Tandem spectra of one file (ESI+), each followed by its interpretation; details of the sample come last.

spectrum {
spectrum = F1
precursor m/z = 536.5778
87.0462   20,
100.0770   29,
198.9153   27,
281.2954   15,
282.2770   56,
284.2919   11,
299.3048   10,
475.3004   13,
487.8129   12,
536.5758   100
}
Ion formula probably C36H74NO+. A better scan would help confirm this. tR 9.4 min.

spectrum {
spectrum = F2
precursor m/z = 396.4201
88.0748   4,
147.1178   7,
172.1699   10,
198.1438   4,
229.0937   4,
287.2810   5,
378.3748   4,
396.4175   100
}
Ion formula C26H54NO+; adduct and structure open. tR 9.4 min.

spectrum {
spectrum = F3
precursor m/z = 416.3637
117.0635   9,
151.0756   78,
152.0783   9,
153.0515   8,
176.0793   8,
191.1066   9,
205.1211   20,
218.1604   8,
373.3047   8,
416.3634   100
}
Not annotated. tR 9.4 min.

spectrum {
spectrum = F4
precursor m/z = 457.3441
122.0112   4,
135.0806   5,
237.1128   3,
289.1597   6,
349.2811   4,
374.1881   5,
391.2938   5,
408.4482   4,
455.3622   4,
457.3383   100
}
Ion formula probably C28H45N2O3+. A better scan would help confirm this. tR 9.5 min.

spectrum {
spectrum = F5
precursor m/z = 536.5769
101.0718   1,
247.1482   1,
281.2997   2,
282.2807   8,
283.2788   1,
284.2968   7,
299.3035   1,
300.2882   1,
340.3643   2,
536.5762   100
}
Ion formula probably C36H74NO+. A better scan would help confirm this. tR 9.6 min.

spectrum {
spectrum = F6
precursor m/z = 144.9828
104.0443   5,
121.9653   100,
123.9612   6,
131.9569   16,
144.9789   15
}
Ion formula probably C5H2N2NaS+. A better scan would help confirm this. Much of the strong signal is not assigned to this ion. tR 9.7 min.

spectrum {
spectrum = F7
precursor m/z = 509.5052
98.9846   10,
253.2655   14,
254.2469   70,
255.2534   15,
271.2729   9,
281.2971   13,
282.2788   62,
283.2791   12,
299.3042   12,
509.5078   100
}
Ranked ion formulas (unconfirmed): C32H65N2O2+ (score 0.25, explains 37%). tR 9.7 min.

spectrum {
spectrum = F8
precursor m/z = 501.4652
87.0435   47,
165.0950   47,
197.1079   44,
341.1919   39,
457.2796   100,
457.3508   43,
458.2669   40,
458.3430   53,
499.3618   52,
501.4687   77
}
Fragments with one fitting formula: 87.0435 C4H7O2+. tR 9.7 min.

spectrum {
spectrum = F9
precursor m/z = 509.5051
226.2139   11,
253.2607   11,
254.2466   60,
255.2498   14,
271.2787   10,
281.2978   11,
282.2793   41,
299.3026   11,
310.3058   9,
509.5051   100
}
Ion formula probably C32H65N2O2+. A better scan would help confirm this. Confidence 0.79. tR 9.7 min.
Annotated peaks: 254.2466 C16H32NO+; 282.2793 C18H36NO+; 509.5051 C32H65N2O2+ precursor

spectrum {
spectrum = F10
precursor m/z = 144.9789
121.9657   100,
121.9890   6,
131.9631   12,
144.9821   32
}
Reads as inorganic or metal-containing ion. A better scan would help confirm this. Confidence 0.69. tR 9.7 min.

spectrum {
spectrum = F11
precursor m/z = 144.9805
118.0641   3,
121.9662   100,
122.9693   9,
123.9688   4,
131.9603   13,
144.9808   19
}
Reads as inorganic or metal-containing ion. Confidence 0.80. tR 9.8 min.

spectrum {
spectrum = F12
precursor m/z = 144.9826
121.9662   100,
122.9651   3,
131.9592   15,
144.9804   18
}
Reads as inorganic or metal-containing ion. Confidence 0.80. tR 9.8 min.

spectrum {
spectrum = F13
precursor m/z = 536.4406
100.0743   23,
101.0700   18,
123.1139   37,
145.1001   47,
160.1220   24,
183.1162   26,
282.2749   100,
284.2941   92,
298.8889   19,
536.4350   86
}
Fragments with one fitting formula: 145.1001 C11H13+, 101.0700 C4H9N2O+. tR 9.8 min.

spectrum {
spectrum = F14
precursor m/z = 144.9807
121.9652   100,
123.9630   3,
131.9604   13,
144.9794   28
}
Reads as inorganic or metal-containing ion. Confidence 0.80. tR 9.9 min.

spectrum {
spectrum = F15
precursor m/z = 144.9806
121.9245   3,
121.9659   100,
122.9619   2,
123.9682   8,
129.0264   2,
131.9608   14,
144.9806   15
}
Ion formula probably C2H7ClO3P+. A better scan would help confirm this. Much of the strong signal is not assigned to this ion. tR 9.9 min.

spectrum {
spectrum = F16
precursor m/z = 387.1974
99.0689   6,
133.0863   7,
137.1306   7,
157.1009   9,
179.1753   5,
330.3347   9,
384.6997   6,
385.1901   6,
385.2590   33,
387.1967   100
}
Fragments with one fitting formula: 157.1009 C12H13+, 133.0863 C6H13O3+. tR 9.9 min.

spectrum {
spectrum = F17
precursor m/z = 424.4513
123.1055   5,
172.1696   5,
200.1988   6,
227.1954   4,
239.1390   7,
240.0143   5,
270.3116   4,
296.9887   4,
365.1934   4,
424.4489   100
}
Ion formula probably C28H58NO+. A better scan would help confirm this. tR 10.0 min.

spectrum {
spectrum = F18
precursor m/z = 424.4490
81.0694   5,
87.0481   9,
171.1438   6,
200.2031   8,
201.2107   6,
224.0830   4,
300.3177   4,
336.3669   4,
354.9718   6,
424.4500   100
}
Ion formula probably C28H58NO+. A better scan would help confirm this. tR 10.0 min.

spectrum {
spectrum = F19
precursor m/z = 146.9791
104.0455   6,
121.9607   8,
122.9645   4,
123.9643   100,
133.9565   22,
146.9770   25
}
Reads as inorganic or metal-containing ion. Confidence 0.80. tR 10.0 min.

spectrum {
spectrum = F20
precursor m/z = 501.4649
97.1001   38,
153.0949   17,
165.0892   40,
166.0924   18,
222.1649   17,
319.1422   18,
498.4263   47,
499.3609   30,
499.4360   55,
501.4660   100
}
Fragments with one fitting formula: 97.1001 C7H13+. tR 10.0 min.

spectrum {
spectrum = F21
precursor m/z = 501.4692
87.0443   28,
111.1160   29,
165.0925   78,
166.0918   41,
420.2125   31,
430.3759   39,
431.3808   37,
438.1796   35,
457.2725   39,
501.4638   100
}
Fragments with one fitting formula: 111.1160 C8H15+, 87.0443 C4H7O2+. tR 10.1 min.

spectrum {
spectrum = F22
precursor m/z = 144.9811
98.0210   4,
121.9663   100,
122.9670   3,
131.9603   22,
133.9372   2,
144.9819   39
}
Reads as inorganic or metal-containing ion. Confidence 0.80. tR 10.1 min.

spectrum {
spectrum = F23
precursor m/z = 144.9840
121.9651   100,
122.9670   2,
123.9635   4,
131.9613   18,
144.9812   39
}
Ion formula probably C5H2N2NaS+. A better scan would help confirm this. Much of the strong signal is not assigned to this ion. tR 10.1 min.

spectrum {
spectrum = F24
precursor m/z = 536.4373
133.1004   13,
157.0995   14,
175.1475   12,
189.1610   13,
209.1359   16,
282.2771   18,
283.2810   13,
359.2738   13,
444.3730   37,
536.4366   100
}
Fragments with one fitting formula: 133.1004 C10H13+. tR 10.1 min.

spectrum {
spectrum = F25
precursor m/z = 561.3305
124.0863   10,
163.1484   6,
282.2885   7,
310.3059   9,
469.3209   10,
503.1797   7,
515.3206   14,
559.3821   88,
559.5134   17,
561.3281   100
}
Fragments with one fitting formula: 163.1484 C12H19+, 124.0863 C6H10N3+. tR 10.1 min.

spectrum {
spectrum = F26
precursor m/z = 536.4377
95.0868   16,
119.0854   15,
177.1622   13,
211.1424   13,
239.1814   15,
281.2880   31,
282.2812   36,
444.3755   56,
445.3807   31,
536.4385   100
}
Fragments with one fitting formula: 119.0854 C9H11+. tR 10.1 min.

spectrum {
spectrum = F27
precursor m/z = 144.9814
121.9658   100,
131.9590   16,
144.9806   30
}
Ion formula probably C2H7ClO3P+. Much of the strong signal is not assigned to this ion. tR 10.4 min.

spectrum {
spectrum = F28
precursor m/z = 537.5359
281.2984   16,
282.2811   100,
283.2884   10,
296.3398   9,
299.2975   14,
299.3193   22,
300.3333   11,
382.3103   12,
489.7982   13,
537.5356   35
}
Ion formula probably C34H69N2O2+. tR 10.4 min.

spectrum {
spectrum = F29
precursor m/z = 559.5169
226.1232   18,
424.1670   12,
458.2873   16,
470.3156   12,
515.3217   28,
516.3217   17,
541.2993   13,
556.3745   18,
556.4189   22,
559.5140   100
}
Ion formula probably C34H68N2NaO2+. This ion alone may not settle the call. tR 10.4 min.

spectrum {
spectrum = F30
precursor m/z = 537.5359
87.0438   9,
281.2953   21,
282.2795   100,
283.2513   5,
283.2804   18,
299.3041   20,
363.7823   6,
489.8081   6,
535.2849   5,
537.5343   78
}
Tentatively N-[2-(hexadecanoylamino)ethyl]hexadecanamide, CCCCCCCCCCCCCCCC(=O)NCCNC(=O)CCCCCCCCCCCCCCC or a related isomer (C34H68N2O2, [M+H]+). Class: Fatty Acyls. Confidence 0.68. tR 10.4 min.
Possible structures for C34H68N2O2 [M+H]+ (probability): 0.68 N-[2-(hexadecanoylamino)ethyl]hexadecanamide, CCCCCCCCCCCCCCCC(=O)NCCNC(=O)CCCCCCCCCCCCCCC; 0.32 none of these
Annotated peaks: 87.0438 C4H7O2+; 281.2953 C18H37N2+; 282.2795 C18H36NO+; 299.3041 C18H39N2O+; 537.5343 C34H69N2O2+ precursor

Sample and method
Source: Homo sapiens
Mass spectrometer: maXis
Study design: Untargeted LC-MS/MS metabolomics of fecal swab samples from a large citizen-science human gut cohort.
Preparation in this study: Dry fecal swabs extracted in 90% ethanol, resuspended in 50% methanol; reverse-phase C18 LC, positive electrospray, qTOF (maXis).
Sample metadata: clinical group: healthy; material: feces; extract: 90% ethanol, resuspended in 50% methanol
Dataset: AmericanGut3K dataset
MassIVE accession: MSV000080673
